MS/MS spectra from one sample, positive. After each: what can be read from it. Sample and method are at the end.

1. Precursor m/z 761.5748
Very strong [50-100%]: 761.577 [C40H82NaO11+ (precursor)]
Weak [0-4%]: 89.060; 133.086; 117.091 [C6H13O2+]
Annotation?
Best ion formula, uncertain: C40H82NaO11+. Estimated probability 0.53. Retention time: 35.9 min.
Chance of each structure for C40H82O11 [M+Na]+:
  0.11 CCCCCCCCCCCCCCOCC(C)OCC(C)OCC(C)OCC(C)OCC(C)OCC(C)OCCOCCOCCOCCO
  0.05 CCCCCCCCCCCCCCCOCC(C)OCC(C)OCC(C)OCC(C)OCC(C)OCCOCCOCCOCCOCCO
  0.03 CCCCCCCCCCOC(C)COC(C)COC(C)COC(C)COC(C)COC(C)COC(C)COC(C)COC(C)COC(C)CO
  0.81 not listed

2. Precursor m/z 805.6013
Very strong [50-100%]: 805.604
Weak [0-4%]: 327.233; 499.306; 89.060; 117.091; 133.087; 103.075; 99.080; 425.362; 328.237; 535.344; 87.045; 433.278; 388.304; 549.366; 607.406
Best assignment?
Low-mass fragments fit 133.087 C6H13O3+, 117.091 C6H13O2+, 89.060 C4H9O2+, 87.045 C4H7O2+. Possible markers: 133.087 (polyethylene glycol unit), 89.060 (polyethylene glycol unit). Formula: undetermined. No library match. Retention time: 35.7 min.

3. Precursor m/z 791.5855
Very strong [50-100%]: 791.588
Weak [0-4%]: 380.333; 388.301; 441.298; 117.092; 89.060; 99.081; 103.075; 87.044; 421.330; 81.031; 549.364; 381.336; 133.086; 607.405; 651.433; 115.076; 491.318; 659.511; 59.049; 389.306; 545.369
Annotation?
Low-mass fragments fit 117.092 C6H13O2+, 115.076 C6H11O2+, 103.075 C5H11O2+, 99.081 C6H11O+, 89.060 C4H9O2+, 87.044 C4H7O2+, 59.049 C3H7O+. Possible markers: 89.060 (polyethylene glycol unit). Formula: undetermined. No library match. Retention time: 35.4 min.

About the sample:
Mass spectrometer: maXis
Preparation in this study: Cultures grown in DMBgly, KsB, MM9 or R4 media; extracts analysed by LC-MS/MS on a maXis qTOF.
Run type: medium control
Medium: DMBgly
Title: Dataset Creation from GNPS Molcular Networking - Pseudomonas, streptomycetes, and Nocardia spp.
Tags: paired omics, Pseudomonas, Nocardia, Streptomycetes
